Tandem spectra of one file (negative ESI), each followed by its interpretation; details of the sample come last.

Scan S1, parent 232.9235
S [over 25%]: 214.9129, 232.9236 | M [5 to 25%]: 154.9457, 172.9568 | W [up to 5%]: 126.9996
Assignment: Likely inorganic or metal-containing ion. Observed at 6.6 min. Energy setting: 30.

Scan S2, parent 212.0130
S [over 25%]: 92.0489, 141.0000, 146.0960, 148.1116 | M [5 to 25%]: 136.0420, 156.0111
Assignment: Unknown. The spectrum may be mixed. Observed at 6.6 min. Energy setting: 30.

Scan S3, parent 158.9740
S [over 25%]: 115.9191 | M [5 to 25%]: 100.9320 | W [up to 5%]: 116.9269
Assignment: Likely inorganic or metal-containing ion. Observed at 6.6 min. Energy setting: 30.

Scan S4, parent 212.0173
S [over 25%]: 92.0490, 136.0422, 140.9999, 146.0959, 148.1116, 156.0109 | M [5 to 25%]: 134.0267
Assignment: Not annotated. The spectrum may be mixed. Observed at 6.6 min. Energy setting: 30.

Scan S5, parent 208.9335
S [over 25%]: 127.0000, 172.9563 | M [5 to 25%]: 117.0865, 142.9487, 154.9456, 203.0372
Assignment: Ion formula probably C7H4Cl3O-. This scan alone may not settle the call. Some main peaks are unassigned, so the spectrum may be mixed. Observed at 6.7 min. Energy setting: 30.

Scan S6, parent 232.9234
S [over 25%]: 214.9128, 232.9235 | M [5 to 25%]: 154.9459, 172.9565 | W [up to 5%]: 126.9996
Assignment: Likely inorganic or metal-containing ion. Observed at 6.5 min. Energy setting: 30.

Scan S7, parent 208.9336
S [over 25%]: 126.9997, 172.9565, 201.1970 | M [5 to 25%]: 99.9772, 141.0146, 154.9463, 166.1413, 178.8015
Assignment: Ion formula probably C7H4Cl3O-. This scan alone may not settle the call. Some main peaks are unassigned, so the spectrum may be mixed. Observed at 6.6 min. Energy setting: 30.

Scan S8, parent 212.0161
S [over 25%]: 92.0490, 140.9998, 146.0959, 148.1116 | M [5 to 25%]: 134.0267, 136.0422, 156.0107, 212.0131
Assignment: Unknown. The spectrum may be mixed. Observed at 6.6 min. Energy setting: 30.

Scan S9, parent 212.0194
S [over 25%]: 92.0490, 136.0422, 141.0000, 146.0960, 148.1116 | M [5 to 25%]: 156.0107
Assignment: Not annotated. The spectrum may be mixed. Observed at 6.6 min. Energy setting: 30.

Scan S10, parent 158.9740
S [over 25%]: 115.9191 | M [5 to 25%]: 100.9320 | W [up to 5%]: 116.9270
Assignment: Likely inorganic or metal-containing ion. Observed at 6.5 min. Energy setting: 30.

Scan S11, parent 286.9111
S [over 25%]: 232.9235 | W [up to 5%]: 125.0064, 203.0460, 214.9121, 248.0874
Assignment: Likely inorganic or metal-containing ion. This scan alone may not settle the call. Observed at 6.6 min. Energy setting: 30.

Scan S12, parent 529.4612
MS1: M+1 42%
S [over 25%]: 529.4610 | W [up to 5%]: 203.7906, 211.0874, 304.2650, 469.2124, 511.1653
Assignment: Ion formula probably C35H61O3-. This scan alone may not settle the call. Observed at 6.6 min. Energy setting: 30.

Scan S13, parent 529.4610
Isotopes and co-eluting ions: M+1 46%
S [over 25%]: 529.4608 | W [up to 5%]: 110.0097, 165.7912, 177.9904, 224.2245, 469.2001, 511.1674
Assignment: Ion formula probably C35H61O3-. This scan alone may not settle the call. Observed at 6.6 min. Energy setting: 30.

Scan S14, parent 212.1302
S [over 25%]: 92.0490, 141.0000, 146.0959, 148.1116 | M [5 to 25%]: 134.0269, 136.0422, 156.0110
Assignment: Unassigned. The spectrum may be mixed. Observed at 6.6 min. Energy setting: 30.

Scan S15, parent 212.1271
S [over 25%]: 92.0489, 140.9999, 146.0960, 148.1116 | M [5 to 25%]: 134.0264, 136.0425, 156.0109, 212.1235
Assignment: Mass differences fit CH2O2 + H2O to 148.1116. The spectrum may be mixed. Observed at 6.5 min. Energy setting: 30.

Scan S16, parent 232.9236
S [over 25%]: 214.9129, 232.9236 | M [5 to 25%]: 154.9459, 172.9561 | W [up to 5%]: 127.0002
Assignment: Likely inorganic or metal-containing ion. Observed at 6.6 min. Energy setting: 30.

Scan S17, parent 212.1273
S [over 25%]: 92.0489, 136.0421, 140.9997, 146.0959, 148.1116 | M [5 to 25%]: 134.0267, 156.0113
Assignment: Mass differences fit CH2O2 + H2O to 148.1116. The spectrum may be mixed. Observed at 6.6 min. Energy setting: 30.

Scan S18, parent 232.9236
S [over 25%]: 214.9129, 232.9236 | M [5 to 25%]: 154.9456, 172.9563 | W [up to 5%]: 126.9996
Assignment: Likely inorganic or metal-containing ion. Observed at 6.6 min. Energy setting: 30.

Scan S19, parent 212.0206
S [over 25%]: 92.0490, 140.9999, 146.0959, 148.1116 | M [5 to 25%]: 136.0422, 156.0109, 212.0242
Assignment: No annotation. The spectrum may be mixed. Observed at 6.6 min. Energy setting: 30.

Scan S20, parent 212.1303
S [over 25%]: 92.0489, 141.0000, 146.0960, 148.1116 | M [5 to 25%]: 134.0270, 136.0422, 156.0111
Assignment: No annotation. The spectrum may be mixed. Observed at 6.7 min. Energy setting: 30.

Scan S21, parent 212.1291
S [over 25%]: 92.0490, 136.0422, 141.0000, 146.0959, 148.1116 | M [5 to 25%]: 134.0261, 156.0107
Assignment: Unassigned. The spectrum may be mixed. Observed at 6.6 min. Energy setting: 30.

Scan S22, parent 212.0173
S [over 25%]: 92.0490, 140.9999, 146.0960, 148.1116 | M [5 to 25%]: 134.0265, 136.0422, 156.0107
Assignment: Unassigned. The spectrum may be mixed. Observed at 6.5 min. Energy setting: 30.

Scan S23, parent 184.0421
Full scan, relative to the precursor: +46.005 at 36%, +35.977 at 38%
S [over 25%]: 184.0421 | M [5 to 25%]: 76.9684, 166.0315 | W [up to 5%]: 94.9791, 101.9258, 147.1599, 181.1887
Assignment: Mass differences fit H2O to 166.0315. Observed at 6.5 min. Energy setting: 30.

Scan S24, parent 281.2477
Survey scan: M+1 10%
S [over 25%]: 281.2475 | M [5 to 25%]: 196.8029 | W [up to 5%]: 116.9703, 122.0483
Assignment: Composition C18H33O2-; not identified further. Observed at 6.6 min. Energy setting: 30.

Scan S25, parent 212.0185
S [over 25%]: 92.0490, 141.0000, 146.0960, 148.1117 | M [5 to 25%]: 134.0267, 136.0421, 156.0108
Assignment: No annotation. The spectrum may be mixed. Observed at 6.7 min. Energy setting: 30.

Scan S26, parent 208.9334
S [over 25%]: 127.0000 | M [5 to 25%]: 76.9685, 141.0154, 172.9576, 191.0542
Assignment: Ion formula probably C7H4Cl3O-. This scan alone may not settle the call. Some main peaks are unassigned, so the spectrum may be mixed. Observed at 6.5 min. Energy setting: 30.

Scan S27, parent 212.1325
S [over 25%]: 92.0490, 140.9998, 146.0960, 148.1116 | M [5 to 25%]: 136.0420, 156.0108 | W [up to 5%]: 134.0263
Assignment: Unassigned. The spectrum may be mixed. Observed at 6.7 min. Energy setting: 30.

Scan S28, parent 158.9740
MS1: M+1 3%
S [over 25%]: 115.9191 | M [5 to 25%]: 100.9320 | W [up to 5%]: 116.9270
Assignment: Likely inorganic or metal-containing ion. Observed at 6.6 min. Energy setting: 30.

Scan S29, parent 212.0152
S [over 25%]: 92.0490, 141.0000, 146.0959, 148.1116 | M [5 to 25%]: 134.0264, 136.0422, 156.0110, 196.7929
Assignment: Not annotated. The spectrum may be mixed. Observed at 6.6 min. Energy setting: 30.

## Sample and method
Mass spectrometer: Thermo Q Exactive Plus Orbitrap
Sample: method: CSH, negative mode; run type: pooled QC; material: Jejunum
Study: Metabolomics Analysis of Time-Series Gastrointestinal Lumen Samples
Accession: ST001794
